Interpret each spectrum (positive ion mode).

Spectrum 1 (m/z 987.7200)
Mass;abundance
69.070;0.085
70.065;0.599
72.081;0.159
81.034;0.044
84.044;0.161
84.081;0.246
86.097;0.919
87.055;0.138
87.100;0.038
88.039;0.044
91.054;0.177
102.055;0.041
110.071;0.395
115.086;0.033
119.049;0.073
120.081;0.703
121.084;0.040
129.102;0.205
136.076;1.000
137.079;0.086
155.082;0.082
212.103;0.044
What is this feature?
Low-mass fragments fit 155.082 C7H11N2O2+, 136.076 C8H10NO+, 129.102 C6H13N2O+, 120.081 C8H10N+, 110.071 C5H8N3+, 91.054 C7H7+, 87.055 C3H7N2O+, 86.097 C5H12N+, 84.081 C5H10N+, 84.044 C4H6NO+, 72.081 C4H10N+, 70.065 C4H8N+, 69.070 C5H9+. Often a marker: 136.076 (tyrosine immonium), 120.081 (phenylalanine immonium), 110.071 (histidine immonium); isomers are possible. No confident formula. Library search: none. RT = 4.4 min

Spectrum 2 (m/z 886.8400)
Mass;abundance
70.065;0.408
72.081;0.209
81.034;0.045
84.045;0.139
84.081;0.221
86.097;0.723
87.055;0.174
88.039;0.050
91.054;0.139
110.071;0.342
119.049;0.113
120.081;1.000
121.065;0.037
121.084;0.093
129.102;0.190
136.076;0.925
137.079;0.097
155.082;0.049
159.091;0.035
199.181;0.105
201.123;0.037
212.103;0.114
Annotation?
Low-mass fragments fit 136.076 C8H10NO+, 129.102 C6H13N2O+, 120.081 C8H10N+, 110.071 C5H8N3+, 91.054 C7H7+, 87.055 C3H7N2O+, 86.097 C5H12N+, 84.081 C5H10N+, 84.045 C4H6NO+, 72.081 C4H10N+, 70.065 C4H8N+. Often a marker: 136.076 (tyrosine immonium), 120.081 (phenylalanine immonium), 110.071 (histidine immonium); isomers are possible. No confident formula. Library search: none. RT = 4.5 min

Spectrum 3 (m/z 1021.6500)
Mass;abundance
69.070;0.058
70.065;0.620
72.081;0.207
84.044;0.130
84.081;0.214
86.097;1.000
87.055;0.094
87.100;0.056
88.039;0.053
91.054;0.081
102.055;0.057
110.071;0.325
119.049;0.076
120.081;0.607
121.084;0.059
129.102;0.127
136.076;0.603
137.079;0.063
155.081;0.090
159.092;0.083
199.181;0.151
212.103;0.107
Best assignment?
Low-mass fragments fit 159.092 C10H11N2+, 155.081 C7H11N2O2+, 136.076 C8H10NO+, 129.102 C6H13N2O+, 120.081 C8H10N+, 110.071 C5H8N3+, 102.055 C4H8NO2+, 91.054 C7H7+, 88.039 C3H6NO2+, 87.055 C3H7N2O+, 86.097 C5H12N+, 84.081 C5H10N+, 84.044 C4H6NO+, 72.081 C4H10N+, 70.065 C4H8N+, 69.070 C5H9+. Often a marker: 136.076 (tyrosine immonium), 120.081 (phenylalanine immonium), 110.071 (histidine immonium); isomers are possible. No confident formula. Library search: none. RT = 4.5 min

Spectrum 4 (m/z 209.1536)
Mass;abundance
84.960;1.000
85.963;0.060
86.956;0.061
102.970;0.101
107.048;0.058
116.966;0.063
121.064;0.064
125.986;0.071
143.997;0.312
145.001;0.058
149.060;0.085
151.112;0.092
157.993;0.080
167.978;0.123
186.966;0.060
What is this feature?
Composition C13H21O2+; not identified further. This scan alone may not settle the call. Much of the strong signal is not assigned to this ion. RT = 3.8 min

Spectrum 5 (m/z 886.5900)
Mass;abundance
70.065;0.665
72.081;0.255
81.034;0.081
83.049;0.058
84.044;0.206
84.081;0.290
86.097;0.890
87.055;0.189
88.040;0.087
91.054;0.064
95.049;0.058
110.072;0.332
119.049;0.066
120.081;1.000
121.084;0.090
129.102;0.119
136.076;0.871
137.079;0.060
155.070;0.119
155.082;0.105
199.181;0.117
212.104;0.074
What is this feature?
Low-mass fragments fit 155.082 C7H11N2O2+, 155.070 C8H11O3+, 136.076 C8H10NO+, 120.081 C8H10N+, 110.072 C5H8N3+, 95.049 C6H7O+, 91.054 C7H7+, 88.040 C3H6NO2+, 87.055 C3H7N2O+, 86.097 C5H12N+, 84.081 C5H10N+, 84.044 C4H6NO+, 83.049 C5H7O+, 81.034 C5H5O+, 72.081 C4H10N+, 70.065 C4H8N+. Often a marker: 136.076 (tyrosine immonium), 120.081 (phenylalanine immonium), 110.072 (histidine immonium); isomers are possible. No confident formula. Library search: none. RT = 4.8 min

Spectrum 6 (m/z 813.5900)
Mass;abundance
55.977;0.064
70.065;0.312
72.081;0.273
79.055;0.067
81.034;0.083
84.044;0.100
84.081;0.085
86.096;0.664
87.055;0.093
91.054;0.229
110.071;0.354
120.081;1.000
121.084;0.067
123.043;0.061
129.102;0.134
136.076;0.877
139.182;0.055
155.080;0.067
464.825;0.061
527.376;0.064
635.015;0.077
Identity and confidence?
Low-mass fragments fit 136.076 C8H10NO+, 129.102 C6H13N2O+, 120.081 C8H10N+, 110.071 C5H8N3+, 91.054 C7H7+, 87.055 C3H7N2O+, 86.096 C5H12N+, 84.081 C5H10N+, 84.044 C4H6NO+, 81.034 C5H5O+, 79.055 C6H7+, 72.081 C4H10N+, 70.065 C4H8N+. Often a marker: 136.076 (tyrosine immonium), 120.081 (phenylalanine immonium), 110.071 (histidine immonium); isomers are possible. No confident formula. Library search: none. RT = 4.8 min

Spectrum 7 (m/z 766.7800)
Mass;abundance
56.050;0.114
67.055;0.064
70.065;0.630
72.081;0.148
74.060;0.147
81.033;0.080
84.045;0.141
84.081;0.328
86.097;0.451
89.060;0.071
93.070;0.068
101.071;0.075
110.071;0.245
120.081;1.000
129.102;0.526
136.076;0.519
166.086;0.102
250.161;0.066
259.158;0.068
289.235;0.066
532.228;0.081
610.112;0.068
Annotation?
Low-mass fragments fit 136.076 C8H10NO+, 129.102 C6H13N2O+, 120.081 C8H10N+, 110.071 C5H8N3+, 101.071 C4H9N2O+, 93.070 C7H9+, 89.060 C4H9O2+, 86.097 C5H12N+, 84.081 C5H10N+, 84.045 C4H6NO+, 81.033 C5H5O+, 74.060 C3H8NO+, 72.081 C4H10N+, 70.065 C4H8N+, 67.055 C5H7+, 56.050 C3H6N+. Often a marker: 136.076 (tyrosine immonium), 120.081 (phenylalanine immonium), 110.071 (histidine immonium); isomers are possible. No confident formula. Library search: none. RT = 4.1 min

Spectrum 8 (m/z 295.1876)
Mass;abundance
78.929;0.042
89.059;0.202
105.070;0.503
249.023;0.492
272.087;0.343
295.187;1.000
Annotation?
Tentative composition C15H28NaO4+. This ion alone may not settle the call. RT = 3.6 min

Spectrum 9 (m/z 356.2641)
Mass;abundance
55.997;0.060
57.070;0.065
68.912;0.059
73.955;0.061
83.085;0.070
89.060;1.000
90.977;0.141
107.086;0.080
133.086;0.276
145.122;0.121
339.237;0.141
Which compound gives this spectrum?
Tentatively CCCCOCCOCCOCCOCCOCCOCCO (C16H34O7, [M+NH4]+). Class: Organooxygen compounds. Confidence 0.56. RT = 3.7 min.
Assigned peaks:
57.070: C4H9+
83.085: C6H11+
89.060: C4H9O2+
107.086: C8H11+
133.086: C6H13O3+
145.122: C8H17O2+
339.237: C16H35O7+ (loss of NH3)
Structure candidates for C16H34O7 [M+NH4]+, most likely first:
CCCCOCCOCCOCCOCCOCCOCCO 0.56
something else 0.44

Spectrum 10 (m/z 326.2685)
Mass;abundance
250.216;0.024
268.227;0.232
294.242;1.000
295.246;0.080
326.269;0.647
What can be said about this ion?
Ion C19H36NO3+, likely [M+H]+ of C19H35NO3; structure open. Confidence 0.82. RT = 4.0 min.
Assigned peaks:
268.227: C16H30NO2+ (loss of C3H6O)
294.242: C18H32NO2+ (loss of CH4O)
326.269: C19H36NO3+ precursor

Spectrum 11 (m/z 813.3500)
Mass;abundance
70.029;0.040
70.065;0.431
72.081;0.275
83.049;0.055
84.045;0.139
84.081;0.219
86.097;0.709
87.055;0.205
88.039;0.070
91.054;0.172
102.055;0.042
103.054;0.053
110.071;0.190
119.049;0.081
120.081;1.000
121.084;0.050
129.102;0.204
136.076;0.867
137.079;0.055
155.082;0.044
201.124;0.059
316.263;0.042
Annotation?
Low-mass fragments fit 136.076 C8H10NO+, 129.102 C6H13N2O+, 120.081 C8H10N+, 110.071 C5H8N3+, 103.054 C8H7+, 91.054 C7H7+, 88.039 C3H6NO2+, 87.055 C3H7N2O+, 86.097 C5H12N+, 84.081 C5H10N+, 84.045 C4H6NO+, 83.049 C5H7O+, 72.081 C4H10N+, 70.065 C4H8N+. Often a marker: 136.076 (tyrosine immonium), 120.081 (phenylalanine immonium), 110.071 (histidine immonium); isomers are possible. No confident formula. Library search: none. RT = 4.5 min

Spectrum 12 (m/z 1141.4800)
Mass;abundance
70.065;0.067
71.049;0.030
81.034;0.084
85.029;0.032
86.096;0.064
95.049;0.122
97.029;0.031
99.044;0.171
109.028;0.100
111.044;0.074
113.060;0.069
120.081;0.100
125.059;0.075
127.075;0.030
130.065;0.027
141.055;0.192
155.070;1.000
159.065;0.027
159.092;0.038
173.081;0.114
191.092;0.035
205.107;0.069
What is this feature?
Low-mass fragments fit 173.081 C8H13O4+, 155.070 C8H11O3+, 141.055 C7H9O3+, 125.059 C7H9O2+, 120.081 C8H10N+, 113.060 C6H9O2+, 111.044 C6H7O2+, 109.028 C6H5O2+, 99.044 C5H7O2+, 95.049 C6H7O+, 86.096 C5H12N+, 81.034 C5H5O+, 70.065 C4H8N+. No confident formula. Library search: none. RT = 5.1 min

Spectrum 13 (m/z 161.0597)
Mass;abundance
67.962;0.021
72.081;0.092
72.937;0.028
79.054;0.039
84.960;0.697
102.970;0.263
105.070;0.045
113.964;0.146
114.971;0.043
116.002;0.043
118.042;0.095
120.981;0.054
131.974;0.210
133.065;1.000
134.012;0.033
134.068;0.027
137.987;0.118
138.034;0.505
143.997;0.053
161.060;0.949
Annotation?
Tentatively 4-Methoxycinnamic acid, COc1ccc(C=CC(=O)O)cc1 (C10H10O3, [M+H-H2O]+). RT = 3.9 min

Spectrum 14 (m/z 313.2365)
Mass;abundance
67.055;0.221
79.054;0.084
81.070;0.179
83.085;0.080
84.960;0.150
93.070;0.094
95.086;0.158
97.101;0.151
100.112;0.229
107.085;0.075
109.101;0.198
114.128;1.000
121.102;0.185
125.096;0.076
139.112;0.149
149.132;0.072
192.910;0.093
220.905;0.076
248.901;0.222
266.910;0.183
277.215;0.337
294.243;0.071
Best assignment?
Composition C18H33O4+; not identified further. RT = 4.4 min

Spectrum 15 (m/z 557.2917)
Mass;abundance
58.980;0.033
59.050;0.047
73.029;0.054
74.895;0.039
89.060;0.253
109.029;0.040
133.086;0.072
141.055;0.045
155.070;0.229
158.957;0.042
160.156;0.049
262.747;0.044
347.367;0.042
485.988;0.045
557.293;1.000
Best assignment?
Tentatively OCCOCCOCCOCCOCCOCCOCCOCCOCCOCCOc1ccccc1 (C26H46O11, [M+Na]+). Class: Phenol ethers. This ion alone may not settle the call. Confidence 0.66. RT = 4.2 min.
Assigned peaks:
59.050: C3H7O+
73.029: C3H5O2+
89.060: C4H9O2+
109.029: C6H5O2+
133.086: C6H13O3+
141.055: C7H9O3+
155.070: C8H11O3+
557.293: C26H46NaO11+ precursor

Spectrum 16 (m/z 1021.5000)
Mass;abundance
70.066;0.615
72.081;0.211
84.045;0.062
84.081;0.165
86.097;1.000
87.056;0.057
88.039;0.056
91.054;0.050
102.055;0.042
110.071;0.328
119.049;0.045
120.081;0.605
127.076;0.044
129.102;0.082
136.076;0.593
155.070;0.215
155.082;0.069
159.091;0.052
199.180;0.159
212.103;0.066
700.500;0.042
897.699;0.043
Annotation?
Low-mass fragments fit 159.091 C10H11N2+, 155.082 C7H11N2O2+, 155.070 C8H11O3+, 136.076 C8H10NO+, 129.102 C6H13N2O+, 120.081 C8H10N+, 110.071 C5H8N3+, 88.039 C3H6NO2+, 87.056 C3H7N2O+, 86.097 C5H12N+, 84.081 C5H10N+, 84.045 C4H6NO+, 72.081 C4H10N+, 70.066 C4H8N+. Often a marker: 136.076 (tyrosine immonium), 120.081 (phenylalanine immonium), 110.071 (histidine immonium); isomers are possible. No confident formula. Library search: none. RT = 5.3 min

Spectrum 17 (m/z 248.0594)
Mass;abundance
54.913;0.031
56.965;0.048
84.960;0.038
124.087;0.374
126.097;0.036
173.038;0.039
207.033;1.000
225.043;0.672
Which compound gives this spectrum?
Reads as siloxane background ion. Confidence 0.95. RT = 3.6 min

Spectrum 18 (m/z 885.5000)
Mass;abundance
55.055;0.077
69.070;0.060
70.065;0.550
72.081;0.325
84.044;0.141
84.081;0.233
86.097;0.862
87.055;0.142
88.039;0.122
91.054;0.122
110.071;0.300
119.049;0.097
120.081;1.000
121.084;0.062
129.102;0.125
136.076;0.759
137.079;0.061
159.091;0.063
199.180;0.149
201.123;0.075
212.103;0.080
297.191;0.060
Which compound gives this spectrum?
Low-mass fragments fit 159.091 C10H11N2+, 136.076 C8H10NO+, 129.102 C6H13N2O+, 120.081 C8H10N+, 110.071 C5H8N3+, 91.054 C7H7+, 88.039 C3H6NO2+, 87.055 C3H7N2O+, 86.097 C5H12N+, 84.081 C5H10N+, 84.044 C4H6NO+, 72.081 C4H10N+, 70.065 C4H8N+, 69.070 C5H9+, 55.055 C4H7+. Often a marker: 136.076 (tyrosine immonium), 120.081 (phenylalanine immonium), 110.071 (histidine immonium); isomers are possible. No confident formula. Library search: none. RT = 4.5 min

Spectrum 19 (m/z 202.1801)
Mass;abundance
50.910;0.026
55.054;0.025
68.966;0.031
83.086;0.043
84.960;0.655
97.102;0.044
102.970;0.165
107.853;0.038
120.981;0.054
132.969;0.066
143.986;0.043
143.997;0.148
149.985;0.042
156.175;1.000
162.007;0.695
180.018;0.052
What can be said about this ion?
Ion C11H24NO2+, likely [M+H]+ of C11H23NO2; structure open. Much of the strong signal is not assigned to this ion. RT = 3.9 min

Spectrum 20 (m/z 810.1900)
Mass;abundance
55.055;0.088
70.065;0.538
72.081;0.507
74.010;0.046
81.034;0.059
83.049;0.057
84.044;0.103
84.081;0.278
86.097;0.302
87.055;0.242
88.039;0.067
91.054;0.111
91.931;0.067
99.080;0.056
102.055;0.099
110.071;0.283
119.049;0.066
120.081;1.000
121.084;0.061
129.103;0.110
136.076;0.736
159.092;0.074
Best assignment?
Low-mass fragments fit 159.092 C10H11N2+, 136.076 C8H10NO+, 129.103 C6H13N2O+, 120.081 C8H10N+, 110.071 C5H8N3+, 102.055 C4H8NO2+, 91.054 C7H7+, 88.039 C3H6NO2+, 87.055 C3H7N2O+, 86.097 C5H12N+, 84.081 C5H10N+, 84.044 C4H6NO+, 83.049 C5H7O+, 81.034 C5H5O+, 72.081 C4H10N+, 70.065 C4H8N+, 55.055 C4H7+. Often a marker: 136.076 (tyrosine immonium), 120.081 (phenylalanine immonium), 110.071 (histidine immonium); isomers are possible. No confident formula. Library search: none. RT = 4.5 min

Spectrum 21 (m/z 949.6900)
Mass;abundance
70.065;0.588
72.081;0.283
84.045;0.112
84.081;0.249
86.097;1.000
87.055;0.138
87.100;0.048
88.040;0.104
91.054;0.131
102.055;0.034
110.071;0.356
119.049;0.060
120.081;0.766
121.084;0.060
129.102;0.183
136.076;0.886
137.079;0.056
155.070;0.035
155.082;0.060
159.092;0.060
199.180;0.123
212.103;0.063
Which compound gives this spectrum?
Low-mass fragments fit 159.092 C10H11N2+, 155.082 C7H11N2O2+, 136.076 C8H10NO+, 129.102 C6H13N2O+, 120.081 C8H10N+, 110.071 C5H8N3+, 91.054 C7H7+, 88.040 C3H6NO2+, 87.055 C3H7N2O+, 86.097 C5H12N+, 84.081 C5H10N+, 84.045 C4H6NO+, 72.081 C4H10N+, 70.065 C4H8N+. Often a marker: 136.076 (tyrosine immonium), 120.081 (phenylalanine immonium), 110.071 (histidine immonium); isomers are possible. No confident formula. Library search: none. RT = 4.8 min

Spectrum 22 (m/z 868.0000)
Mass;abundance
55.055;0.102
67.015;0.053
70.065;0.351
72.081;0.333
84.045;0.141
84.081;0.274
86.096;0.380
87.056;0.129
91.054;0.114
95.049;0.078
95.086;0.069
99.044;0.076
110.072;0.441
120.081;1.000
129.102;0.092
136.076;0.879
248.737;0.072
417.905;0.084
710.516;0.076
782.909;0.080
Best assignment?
Low-mass fragments fit 136.076 C8H10NO+, 129.102 C6H13N2O+, 120.081 C8H10N+, 110.072 C5H8N3+, 99.044 C5H7O2+, 95.086 C7H11+, 95.049 C6H7O+, 91.054 C7H7+, 87.056 C3H7N2O+, 86.096 C5H12N+, 84.081 C5H10N+, 84.045 C4H6NO+, 72.081 C4H10N+, 70.065 C4H8N+, 55.055 C4H7+. Often a marker: 136.076 (tyrosine immonium), 120.081 (phenylalanine immonium), 110.072 (histidine immonium); isomers are possible. No confident formula. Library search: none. RT = 4.9 min

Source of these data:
Source: Homo sapiens
MS platform: Q Exactive
Study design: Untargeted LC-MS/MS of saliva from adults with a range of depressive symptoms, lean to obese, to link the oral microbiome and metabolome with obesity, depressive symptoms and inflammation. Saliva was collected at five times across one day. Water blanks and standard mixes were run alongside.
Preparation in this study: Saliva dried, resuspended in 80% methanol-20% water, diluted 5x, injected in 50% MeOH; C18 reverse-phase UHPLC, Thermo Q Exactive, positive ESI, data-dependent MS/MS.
Extract: 80% methanol
Material: saliva
Time: 10:00 h
Dataset: SEED - Saliva Dataset
